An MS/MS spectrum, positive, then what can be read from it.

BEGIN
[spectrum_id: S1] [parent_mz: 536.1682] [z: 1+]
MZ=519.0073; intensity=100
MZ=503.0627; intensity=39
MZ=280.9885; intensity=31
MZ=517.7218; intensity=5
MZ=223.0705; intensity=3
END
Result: Likely siloxane background ion. A better scan would help confirm this. RT = 1.9 min

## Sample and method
Organism or sample type: Homo sapiens
MS platform: LTQ Orbitrap Velos
Sample: material: cells; strain: HEK293T; treatment: viral protein orf7a plasmid; time: 48 h
Study: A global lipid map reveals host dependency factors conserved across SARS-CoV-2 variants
